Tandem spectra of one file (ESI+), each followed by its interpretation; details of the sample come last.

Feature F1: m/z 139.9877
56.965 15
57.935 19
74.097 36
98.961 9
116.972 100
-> Reads as inorganic or metal-containing ion. It comes off at 4.0 min.

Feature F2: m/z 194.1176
58.066 18 C3H8N+
71.952 13
111.968 10
112.967 11
112.978 4
129.979 3
130.966 9
130.977 5
130.989 6
135.044 67 C8H7O2+ (C3H9N lost)
148.977 18
194.117 100 C11H16NO2+ precursor
-> Tentatively (4-carboxyphenyl)methyl-trimethylazanium, C[N+](C)(C)Cc1ccc(C(=O)O)cc1 (C11H16NO2, [M]+). It comes off at 4.0 min.
Ranked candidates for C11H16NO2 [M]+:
- (4-carboxyphenyl)methyl-trimethylazanium, C[N+](C)(C)Cc1ccc(C(=O)O)cc1: 53%
- not listed: 47%

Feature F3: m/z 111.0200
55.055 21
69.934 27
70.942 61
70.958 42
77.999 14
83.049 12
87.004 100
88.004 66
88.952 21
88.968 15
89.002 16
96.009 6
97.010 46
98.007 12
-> No annotation. It comes off at 3.4 min.

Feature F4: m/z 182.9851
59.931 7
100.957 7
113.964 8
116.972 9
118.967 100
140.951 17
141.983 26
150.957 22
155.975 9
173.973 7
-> Reads as inorganic or metal-containing ion. It comes off at 4.1 min.

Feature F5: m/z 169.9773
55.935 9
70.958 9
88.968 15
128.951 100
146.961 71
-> Reads as inorganic or metal-containing ion. It comes off at 4.1 min.

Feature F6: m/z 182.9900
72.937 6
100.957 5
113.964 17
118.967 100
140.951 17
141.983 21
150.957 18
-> Reads as inorganic or metal-containing ion. It comes off at 3.6 min.

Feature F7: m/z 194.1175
58.066 17 C3H8N+
71.952 8
111.968 6
121.065 10 C8H9O+ (C3H7NO lost)
135.044 73 C8H7O2+ (C3H9N lost)
148.977 6
194.117 100 C11H16NO2+ precursor
-> Ion C11H16NO2+, likely [M]+ of C11H16NO2; structure open. It comes off at 3.5 min.
Ranked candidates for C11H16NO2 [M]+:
- (4-carboxyphenyl)methyl-trimethylazanium, C[N+](C)(C)Cc1ccc(C(=O)O)cc1: 48%
- (3-carboxyphenyl)methyl-trimethylazanium, C[N+](C)(C)Cc1cccc(C(=O)O)c1: 3%
- not listed: 49%

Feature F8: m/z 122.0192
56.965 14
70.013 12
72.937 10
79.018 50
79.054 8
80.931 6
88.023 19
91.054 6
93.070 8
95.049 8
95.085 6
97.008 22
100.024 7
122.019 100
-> Reads as inorganic or metal-containing ion. A better scan would help confirm this. It comes off at 3.9 min.

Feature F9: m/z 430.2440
81.070 5 C6H9+
84.081 6 C5H10N+ tetrahydropyridinium (piperidine type)
99.044 5 C5H7O2+
102.091 6 C5H12NO+
115.039 12 C5H7O3+
123.117 31 C9H15+
159.065 35 C7H11O4+
216.123 100 C10H18NO4+
298.203 4
430.242 20 C21H36NO8+ precursor
-> [M+H]+ of C21H35NO8, probably COC(=O)CCC(=O)OCCN1C(C)(C)CC(OC(=O)CCC(=O)OC)CC1(C)C. Class: Carboxylic acids and derivatives. It comes off at 3.1 min.
Ranked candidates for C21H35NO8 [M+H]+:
- COC(=O)CCC(=O)OCCN1C(C)(C)CC(OC(=O)CCC(=O)OC)CC1(C)C: 77%
- not listed: 23%

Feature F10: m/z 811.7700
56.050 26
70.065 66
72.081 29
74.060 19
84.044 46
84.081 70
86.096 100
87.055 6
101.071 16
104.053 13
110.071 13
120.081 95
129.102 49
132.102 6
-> Fragments with one fitting formula: 132.102 C6H14NO2+, 129.102 C6H13N2O+, 120.081 C8H10N+, 110.071 C5H8N3+, 101.071 C4H9N2O+, 87.055 C3H7N2O+, 86.096 C5H12N+, 84.081 C5H10N+, 84.044 C4H6NO+, 74.060 C3H8NO+, 72.081 C4H10N+, 70.065 C4H8N+, 56.050 C3H6N+. It comes off at 4.1 min.

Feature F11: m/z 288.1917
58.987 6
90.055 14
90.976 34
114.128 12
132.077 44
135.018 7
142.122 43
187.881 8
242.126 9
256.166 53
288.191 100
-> Precursor loses CH4O to 256.166. Candidate ion formulas, none certain: C13H26N3O4+ (75% of fragment height). Top candidate: [M+H]+ of C13H25N3O4. Assuming C13H26N3O4+: peaks explained: 256.166 C12H22N3O3+, 142.122 C8H16NO+, 132.077 C4H10N3O2+, 114.128 C7H16N+, 90.055 C3H8NO2+. It comes off at 3.2 min.

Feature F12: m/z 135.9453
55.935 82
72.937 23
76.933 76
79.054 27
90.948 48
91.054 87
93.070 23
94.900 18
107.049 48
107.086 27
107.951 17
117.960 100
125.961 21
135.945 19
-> Reads as inorganic or metal-containing ion. It comes off at 3.8 min.

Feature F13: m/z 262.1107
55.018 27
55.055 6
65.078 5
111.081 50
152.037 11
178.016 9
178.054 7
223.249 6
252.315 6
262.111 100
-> Candidate ion formulas, none certain: C11H20NO4S+ (68% of fragment height). Assuming C11H20NO4S+: fragment formulas: 178.054 C6H12NO3S+, 178.016 C5H8NO4S+, 152.037 C4H10NO3S+, 111.081 C7H11O+, 55.055 C4H7+, 55.018 C3H3O+. It comes off at 3.5 min.

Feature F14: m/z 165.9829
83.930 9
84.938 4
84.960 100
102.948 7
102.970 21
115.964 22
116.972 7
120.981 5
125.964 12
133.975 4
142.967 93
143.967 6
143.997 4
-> Reads as inorganic or metal-containing ion. It comes off at 3.8 min.

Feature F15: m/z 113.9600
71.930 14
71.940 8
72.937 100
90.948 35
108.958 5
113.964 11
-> Reads as inorganic or metal-containing ion. It comes off at 4.0 min.

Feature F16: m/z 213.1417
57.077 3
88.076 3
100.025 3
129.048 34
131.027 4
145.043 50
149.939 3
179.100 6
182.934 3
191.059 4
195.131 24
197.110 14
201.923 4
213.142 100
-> Precursor loses H2O to 195.131. It comes off at 3.6 min.

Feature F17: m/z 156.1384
57.070 21 C4H9+ (C5H9NO lost)
72.081 100 C4H10N+ (C5H8O lost)
74.938 10
115.964 26
133.975 8
-> Ion C9H18NO+, likely [M+H]+ of C9H17NO; structure open. It comes off at 3.4 min.

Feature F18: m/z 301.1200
60.004 5
208.956 6
222.980 6
226.074 15 C13H10N2O2+•
229.096 25 C13H13N2O2+ (C3H4O2 lost)
240.089 10 C14H12N2O2+•
241.097 100 C14H13N2O2+ (C2H4O2 lost)
254.279 7
255.112 26 C15H15N2O2+ (CH2O2 lost)
257.950 5
283.107 48 C16H15N2O3+ (H2O lost)
284.115 7
287.894 6
298.926 7
-> Ion C16H17N2O4+, likely [M+H]+ of C16H16N2O4; structure open. It comes off at 3.6 min.
Ranked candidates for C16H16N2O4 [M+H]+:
- C=CC1=C(C)C(=CC2=NC(=O)C(CCC(=O)O)=C2C)NC1=O: 16%
- not listed: 84%

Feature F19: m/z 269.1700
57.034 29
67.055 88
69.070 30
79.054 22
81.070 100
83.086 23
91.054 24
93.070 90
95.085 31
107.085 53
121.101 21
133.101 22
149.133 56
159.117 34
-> Fragments with one fitting formula: 149.133 C11H17+, 133.101 C10H13+, 107.085 C8H11+, 93.070 C7H9+, 91.054 C7H7+, 83.086 C6H11+, 81.070 C6H9+, 79.054 C6H7+, 69.070 C5H9+, 67.055 C5H7+, 57.034 C3H5O+. It comes off at 4.2 min.

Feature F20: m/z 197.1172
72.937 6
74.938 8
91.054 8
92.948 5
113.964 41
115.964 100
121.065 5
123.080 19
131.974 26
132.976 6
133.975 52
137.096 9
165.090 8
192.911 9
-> Reads as inorganic or metal-containing ion. It comes off at 4.2 min.

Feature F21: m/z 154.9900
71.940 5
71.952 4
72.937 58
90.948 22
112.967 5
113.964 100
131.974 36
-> Reads as inorganic or metal-containing ion. It comes off at 3.9 min.

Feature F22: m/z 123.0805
56.965 6
67.055 15 C5H7+ (C3H4O lost)
70.013 4
72.937 13
79.018 22 C5H3O+ (C3H8 lost)
79.054 8 C6H7+ (C2H4O lost)
81.070 14 C6H9+ (C2H2O lost)
88.023 10
93.070 6 C7H9+ (CH2O lost)
95.049 10 C6H7O+ (C2H4 lost)
95.085 23 C7H11+ (CO lost)
100.024 11
105.070 5 C8H9+ (H2O lost)
123.080 100 C8H11O+ precursor
-> Ion C8H11O+, likely [M+H]+ of C8H10O; structure open. It comes off at 3.9 min.

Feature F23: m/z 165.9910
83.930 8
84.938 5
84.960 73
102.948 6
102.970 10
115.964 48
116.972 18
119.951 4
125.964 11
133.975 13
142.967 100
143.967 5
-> Reads as inorganic or metal-containing ion. It comes off at 4.3 min.

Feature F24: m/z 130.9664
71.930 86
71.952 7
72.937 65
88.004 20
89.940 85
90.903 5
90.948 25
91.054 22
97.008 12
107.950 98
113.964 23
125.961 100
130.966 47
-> Reads as inorganic or metal-containing ion. It comes off at 3.6 min.

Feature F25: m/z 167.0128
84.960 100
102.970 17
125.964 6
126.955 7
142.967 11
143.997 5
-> Reads as inorganic or metal-containing ion. It comes off at 3.3 min.

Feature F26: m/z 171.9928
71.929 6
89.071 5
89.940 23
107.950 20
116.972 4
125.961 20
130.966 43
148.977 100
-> Reads as inorganic or metal-containing ion. It comes off at 3.8 min.

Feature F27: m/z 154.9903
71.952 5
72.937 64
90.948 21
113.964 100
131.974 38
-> Reads as inorganic or metal-containing ion. It comes off at 3.2 min.

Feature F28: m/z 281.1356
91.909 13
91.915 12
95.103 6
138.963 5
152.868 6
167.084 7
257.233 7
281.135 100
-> Composition C13H22NaO5+; not identified further. This ion alone may not settle the call. It comes off at 3.7 min.

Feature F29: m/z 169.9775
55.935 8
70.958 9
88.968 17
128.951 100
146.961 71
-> Reads as inorganic or metal-containing ion. It comes off at 3.2 min.

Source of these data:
Species: Mus musculus
MS platform: Q Exactive
Preparation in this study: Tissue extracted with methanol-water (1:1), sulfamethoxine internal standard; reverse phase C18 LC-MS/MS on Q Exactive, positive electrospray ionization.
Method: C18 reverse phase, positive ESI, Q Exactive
Extract: methanol-water (1:1)
Sex: female
Material: uterus
Study: ABX 3D Mouse Plates 17-21
MassIVE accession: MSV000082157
